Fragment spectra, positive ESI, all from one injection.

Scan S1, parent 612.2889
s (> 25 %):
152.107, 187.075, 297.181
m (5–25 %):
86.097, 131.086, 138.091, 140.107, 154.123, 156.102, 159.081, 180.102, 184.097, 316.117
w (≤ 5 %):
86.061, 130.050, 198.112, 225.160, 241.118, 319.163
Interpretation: Small ions: 156.102 C8H14NO2+, 154.123 C9H16NO+, 152.107 C9H14NO+, 140.107 C8H14NO+, 138.091 C8H12NO+, 131.086 C10H11+, 86.097 C5H12N+. Often a marker: 86.097 (leucine or isoleucine immonium); isomers are possible. Retention 4.9 min.

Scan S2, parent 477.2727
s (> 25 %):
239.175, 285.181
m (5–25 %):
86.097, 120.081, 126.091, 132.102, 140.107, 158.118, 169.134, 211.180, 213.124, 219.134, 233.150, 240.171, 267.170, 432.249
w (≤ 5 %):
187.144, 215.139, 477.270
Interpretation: Small ions: 169.134 C9H17N2O+, 158.118 C8H16NO2+, 140.107 C8H14NO+, 132.102 C6H14NO2+, 126.091 C7H12NO+, 120.081 C8H10N+, 86.097 C5H12N+. Retention 4.9 min.

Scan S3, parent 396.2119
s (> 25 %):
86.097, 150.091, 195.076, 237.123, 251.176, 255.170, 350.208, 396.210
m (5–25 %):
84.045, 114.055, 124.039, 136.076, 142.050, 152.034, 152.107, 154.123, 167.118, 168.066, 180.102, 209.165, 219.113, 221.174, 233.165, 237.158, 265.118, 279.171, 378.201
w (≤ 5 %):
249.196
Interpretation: Small ions: 168.066 C8H10NO3+, 167.118 C9H15N2O+, 154.123 C9H16NO+, 152.107 C9H14NO+, 150.091 C9H12NO+, 142.050 C6H8NO3+, 136.076 C8H10NO+, 124.039 C6H6NO2+, 114.055 C5H8NO2+, 86.097 C5H12N+, 84.045 C4H6NO+. Often a marker: 86.097 (leucine or isoleucine immonium); isomers are possible. Ranked ion formulas (unconfirmed): C19H30N3O6+ (100% of fragment height). Retention 5.0 min.

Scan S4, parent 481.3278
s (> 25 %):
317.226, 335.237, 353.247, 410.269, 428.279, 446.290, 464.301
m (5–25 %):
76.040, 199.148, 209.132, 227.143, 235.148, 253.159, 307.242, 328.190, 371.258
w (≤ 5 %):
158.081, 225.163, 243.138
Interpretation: [M+NH4]+ of C26H41NO6; best candidate, uncertain: 7-oxo-glycodeoxycholate, CC(CCC(=O)NCC(=O)O)C1CCC2C3C(=O)CC4CC(O)CCC4(C)C3CC(O)C12C. Likely class: Steroids and steroid derivatives. Retention 5.0 min.
Possible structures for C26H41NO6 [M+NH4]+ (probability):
  7-oxo-glycodeoxycholate, CC(CCC(=O)NCC(=O)O)C1CCC2C3C(=O)CC4CC(O)CCC4(C)C3CC(O)C12C, p=61%
  none of these, p=39%
Annotated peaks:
  76.040 = C2H6NO2+
  158.081 = C7H12NO3+
  199.148 = C15H19+
  209.132 = C16H17+
  225.163 = C17H21+
  227.143 = C16H19O+
  235.148 = C18H19+
  243.138 = C16H19O2+
  253.159 = C18H21O+
  307.242 = C23H31+
  317.226 = C24H29+
  335.237 = C24H31O+
  353.247 = C24H33O2+
  371.258 = C24H35O3+
  410.269 = C26H36NO3+ (loss of H9NO3)
  428.279 = C26H38NO4+ (loss of 2 H2O + NH3)
  446.290 = C26H40NO5+ (loss of H2O + NH3)
  464.301 = C26H42NO6+ (loss of NH3)

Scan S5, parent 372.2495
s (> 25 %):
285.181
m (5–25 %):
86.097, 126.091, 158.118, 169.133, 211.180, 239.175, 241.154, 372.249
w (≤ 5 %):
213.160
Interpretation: Tentative composition C18H34N3O5+. A better scan would help confirm this. Retention 5.1 min.
Annotated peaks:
  86.097 = C5H12N+
  126.091 = C7H12NO+
  158.118 = C8H16NO2+
  169.133 = C9H17N2O+
  211.180 = C12H23N2O+
  213.160 = C11H21N2O2+
  239.175 = C13H23N2O2+
  241.154 = C12H21N2O3+
  285.181 = C14H25N2O4+ (loss of C4H9NO)
  372.249 = C18H34N3O5+ (precursor)

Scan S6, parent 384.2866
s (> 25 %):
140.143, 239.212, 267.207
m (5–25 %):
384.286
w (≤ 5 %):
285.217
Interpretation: Ranked ion formulas (unconfirmed): C20H38N3O4+ (97% of fragment height). Top candidate: [M+H]+ of C20H37N3O4. If C20H38N3O4+: fragment formulas: 285.217 C15H29N2O3+, 267.207 C15H27N2O2+, 239.212 C14H27N2O+, 140.143 C9H18N+. Retention 5.1 min.

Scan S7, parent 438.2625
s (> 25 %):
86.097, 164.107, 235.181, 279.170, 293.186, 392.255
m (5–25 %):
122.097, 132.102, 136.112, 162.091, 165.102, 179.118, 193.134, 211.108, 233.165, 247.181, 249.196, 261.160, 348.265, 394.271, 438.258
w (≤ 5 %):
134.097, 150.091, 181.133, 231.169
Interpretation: Likely formula C22H35N3O6 ([M+H]+, ion C22H36N3O6+). Retention 5.1 min.
Annotated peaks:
  86.097 = C5H12N+
  122.097 = C8H12N+
  132.102 = C6H14NO2+
  134.097 = C9H12N+
  136.112 = C9H14N+
  150.091 = C9H12NO+
  162.091 = C10H12NO+
  164.107 = C10H14NO+
  165.102 = C9H13N2O+
  179.118 = C10H15N2O+
  181.133 = C10H17N2O+
  193.134 = C11H17N2O+
  211.108 = C10H15N2O3+
  231.169 = C11H23N2O3+
  233.165 = C14H21N2O+
  235.181 = C14H23N2O+
  247.181 = C15H23N2O+
  249.196 = C15H25N2O+
  261.160 = C15H21N2O2+
  279.170 = C15H23N2O3+
  293.186 = C16H25N2O3+
  348.265 = C20H34N3O2+ (loss of C2H2O4)
  392.255 = C21H34N3O4+ (loss of CH2O2)
  394.271 = C21H36N3O4+ (loss of CO2)
  438.258 = C22H36N3O6+ (precursor)

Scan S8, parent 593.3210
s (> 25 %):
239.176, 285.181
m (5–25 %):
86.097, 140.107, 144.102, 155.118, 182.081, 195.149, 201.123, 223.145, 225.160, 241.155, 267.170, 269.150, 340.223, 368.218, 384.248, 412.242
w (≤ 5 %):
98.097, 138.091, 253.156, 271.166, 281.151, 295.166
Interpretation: Tentative composition C29H45N4O9+. A better scan would help confirm this. Retention 5.1 min.
Annotated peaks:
  86.097 = C5H12N+
  98.097 = C6H12N+
  138.091 = C8H12NO+
  140.107 = C8H14NO+
  144.102 = C7H14NO2+
  155.118 = C8H15N2O+
  182.081 = C9H12NO3+
  195.149 = C11H19N2O+
  201.123 = C9H17N2O3+
  223.145 = C12H19N2O2+
  225.160 = C12H21N2O2+
  239.176 = C13H23N2O2+
  241.155 = C12H21N2O3+
  253.156 = C13H21N2O3+
  267.170 = C14H23N2O3+
  269.150 = C13H21N2O4+
  271.166 = C13H23N2O4+
  281.151 = C14H21N2O4+
  285.181 = C14H25N2O4+
  295.166 = C15H23N2O4+
  340.223 = C17H30N3O4+
  368.218 = C18H30N3O5+
  384.248 = C19H34N3O5+

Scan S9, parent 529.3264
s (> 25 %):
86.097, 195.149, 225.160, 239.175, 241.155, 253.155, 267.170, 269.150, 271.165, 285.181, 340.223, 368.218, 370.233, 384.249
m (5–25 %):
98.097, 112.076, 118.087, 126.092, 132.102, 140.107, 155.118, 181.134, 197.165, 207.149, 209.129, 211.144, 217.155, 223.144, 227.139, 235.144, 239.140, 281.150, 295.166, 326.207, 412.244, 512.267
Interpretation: Small ions: 155.118 C8H15N2O+, 140.107 C8H14NO+, 132.102 C6H14NO2+, 126.092 C7H12NO+, 118.087 C5H12NO2+, 112.076 C6H10NO+, 98.097 C6H12N+, 86.097 C5H12N+. Often a marker: 86.097 (leucine or isoleucine immonium); isomers are possible. Ranked ion formulas (unconfirmed): C30H45N2O6+ (100% of fragment height). Retention 5.1 min.

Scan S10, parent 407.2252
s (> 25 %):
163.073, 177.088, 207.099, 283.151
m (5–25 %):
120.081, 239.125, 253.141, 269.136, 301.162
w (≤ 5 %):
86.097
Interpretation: Likely formula C15H30N6O7 ([M+H]+, ion C15H31N6O7+). Retention 5.2 min.
Possible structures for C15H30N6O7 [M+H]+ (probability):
  COCOCN(COC)c1nc(N(CO)COC)nc(N(COC)COC)n1, p=49%
  none of these, p=51%
Annotated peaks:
  86.097 = C5H12N+
  120.081 = C8H10N+
  163.073 = C6H7N6+
  177.088 = C7H9N6+
  207.099 = C8H11N6O+
  253.141 = C9H21N2O6+
  269.136 = C9H21N2O7+
  283.151 = C10H23N2O7+
  301.162 = C11H21N6O4+

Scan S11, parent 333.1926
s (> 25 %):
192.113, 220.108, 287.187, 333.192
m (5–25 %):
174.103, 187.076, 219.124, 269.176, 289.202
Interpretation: Likely formula C17H24N4O3 ([M+H]+, ion C17H25N4O3+). Likely class: Carboxylic acids and derivatives. Retention 5.2 min.
Annotated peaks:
  174.103 = C10H12N3+
  187.076 = C12H11O2+
  192.113 = C10H14N3O+
  219.124 = C11H15N4O+
  220.108 = C11H14N3O2+
  269.176 = C16H21N4+ (loss of CH2O2 + H2O)
  287.187 = C16H23N4O+ (loss of CH2O2)
  289.202 = C16H25N4O+ (loss of CO2)
  333.192 = C17H25N4O3+ (precursor)

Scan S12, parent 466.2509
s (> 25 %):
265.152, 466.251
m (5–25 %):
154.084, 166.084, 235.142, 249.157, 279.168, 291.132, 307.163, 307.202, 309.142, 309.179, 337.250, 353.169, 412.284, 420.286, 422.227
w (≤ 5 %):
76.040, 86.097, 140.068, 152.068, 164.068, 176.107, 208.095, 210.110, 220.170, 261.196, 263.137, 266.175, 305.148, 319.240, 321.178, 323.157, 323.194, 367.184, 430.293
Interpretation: Likely formula C21H37N3O7 ([M+Na]+, ion C21H37N3NaO7+). Retention 5.2 min.
Annotated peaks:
  76.040 = C2H6NO2+
  86.097 = C5H12N+
  140.068 = C5H11NNaO2+
  152.068 = C6H11NNaO2+
  154.084 = C6H13NNaO2+
  164.068 = C7H11NNaO2+
  166.084 = C7H13NNaO2+
  176.107 = C11H14NO+
  208.095 = C9H15NNaO3+
  210.110 = C9H17NNaO3+
  220.170 = C14H22NO+
  235.142 = C11H20N2NaO2+
  249.157 = C12H22N2NaO2+
  261.196 = C16H25N2O+
  263.137 = C12H20N2NaO3+
  265.152 = C12H22N2NaO3+
  266.175 = C15H24NO3+
  279.168 = C13H24N2NaO3+
  291.132 = C13H20N2NaO4+
  305.148 = C14H22N2NaO4+
  307.163 = C14H24N2NaO4+
  307.202 = C17H27N2O3+
  309.142 = C13H22N2NaO5+
  309.179 = C14H26N2NaO4+
  321.178 = C15H26N2NaO4+
  323.157 = C14H24N2NaO5+
  323.194 = C15H28N2NaO4+
  337.250 = C19H33N2O3+
  353.169 = C15H26N2NaO6+
  367.184 = C16H28N2NaO6+ (loss of C5H9NO)
  422.227 = C19H33N3NaO6+ (loss of C2H4O)
  466.251 = C21H37N3NaO7+ (precursor)

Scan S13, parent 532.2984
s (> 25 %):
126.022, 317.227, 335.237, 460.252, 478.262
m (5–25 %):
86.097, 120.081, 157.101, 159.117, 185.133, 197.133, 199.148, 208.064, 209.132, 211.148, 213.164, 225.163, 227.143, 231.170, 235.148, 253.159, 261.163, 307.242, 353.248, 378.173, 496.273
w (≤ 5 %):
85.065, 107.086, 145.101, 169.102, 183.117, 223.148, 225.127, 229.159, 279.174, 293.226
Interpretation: Small ions: 159.117 C12H15+, 157.101 C12H13+, 120.081 C8H10N+, 86.097 C5H12N+. Retention 5.2 min.

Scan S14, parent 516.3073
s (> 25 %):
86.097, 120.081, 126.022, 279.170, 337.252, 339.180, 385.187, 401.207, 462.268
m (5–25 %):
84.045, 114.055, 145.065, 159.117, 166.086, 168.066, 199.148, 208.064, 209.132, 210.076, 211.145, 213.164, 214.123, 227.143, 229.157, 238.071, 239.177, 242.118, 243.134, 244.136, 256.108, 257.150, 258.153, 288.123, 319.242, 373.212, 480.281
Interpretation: Tentative composition C28H42N3O6+. Retention 5.2 min.
Annotated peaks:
  84.045 = C4H6NO+
  86.097 = C5H12N+
  114.055 = C5H8NO2+
  120.081 = C8H10N+
  145.065 = C10H9O+
  159.117 = C12H15+
  166.086 = C9H12NO2+
  168.066 = C8H10NO3+
  199.148 = C15H19+
  210.076 = C10H12NO4+
  213.164 = C16H21+
  214.123 = C14H16NO+
  227.143 = C16H19O+
  238.071 = C11H12NO5+
  242.118 = C15H16NO2+
  243.134 = C11H19N2O4+
  256.108 = C14H14N3O2+
  257.150 = C12H21N2O4+
  279.170 = C15H23N2O3+
  288.123 = C16H18NO4+
  319.242 = C24H31+
  337.252 = C24H33O+
  339.180 = C18H27O6+
  373.212 = C21H29N2O4+
  385.187 = C22H27NO5+•
  401.207 = C22H29N2O5+

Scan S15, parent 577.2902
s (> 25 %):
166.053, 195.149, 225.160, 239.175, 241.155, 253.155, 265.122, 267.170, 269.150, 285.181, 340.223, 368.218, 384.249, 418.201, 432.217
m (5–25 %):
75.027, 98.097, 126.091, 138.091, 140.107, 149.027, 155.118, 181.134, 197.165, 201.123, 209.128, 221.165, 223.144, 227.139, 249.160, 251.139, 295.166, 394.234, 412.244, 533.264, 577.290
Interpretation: Small ions: 155.118 C8H15N2O+, 140.107 C8H14NO+, 138.091 C8H12NO+, 126.091 C7H12NO+, 98.097 C6H12N+. Ranked ion formulas (unconfirmed): C33H41N2O7+ (100% of fragment height). Retention 5.2 min.

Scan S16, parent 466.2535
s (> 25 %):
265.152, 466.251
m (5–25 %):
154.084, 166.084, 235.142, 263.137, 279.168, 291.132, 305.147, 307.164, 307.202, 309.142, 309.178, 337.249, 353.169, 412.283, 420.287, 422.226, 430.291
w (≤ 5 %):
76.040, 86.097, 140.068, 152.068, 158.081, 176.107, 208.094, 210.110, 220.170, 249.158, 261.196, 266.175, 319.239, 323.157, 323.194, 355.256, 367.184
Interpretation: Likely formula C21H37N3O7 ([M+Na]+, ion C21H37N3NaO7+). Retention 5.2 min.
Annotated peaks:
  76.040 = C2H6NO2+
  86.097 = C5H12N+
  140.068 = C5H11NNaO2+
  152.068 = C6H11NNaO2+
  154.084 = C6H13NNaO2+
  158.081 = C7H12NO3+
  166.084 = C7H13NNaO2+
  176.107 = C11H14NO+
  210.110 = C9H17NNaO3+
  220.170 = C14H22NO+
  235.142 = C11H20N2NaO2+
  249.158 = C12H22N2NaO2+
  261.196 = C16H25N2O+
  263.137 = C12H20N2NaO3+
  265.152 = C12H22N2NaO3+
  266.175 = C15H24NO3+
  279.168 = C13H24N2NaO3+
  291.132 = C13H20N2NaO4+
  305.147 = C14H22N2NaO4+
  307.164 = C14H24N2NaO4+
  307.202 = C17H27N2O3+
  309.142 = C13H22N2NaO5+
  309.178 = C14H26N2NaO4+
  319.239 = C19H31N2O2+
  323.157 = C14H24N2NaO5+
  323.194 = C15H28N2NaO4+
  337.249 = C19H33N2O3+
  353.169 = C15H26N2NaO6+
  367.184 = C16H28N2NaO6+ (loss of C5H9NO)
  422.226 = C19H33N3NaO6+ (loss of C2H4O)
  466.251 = C21H37N3NaO7+ (precursor)

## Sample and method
Mass spectrometer: Q Exactive
Extract: PPL SPE, not acidified
Run type: medium control
Medium: iron-supplemented medium
Study: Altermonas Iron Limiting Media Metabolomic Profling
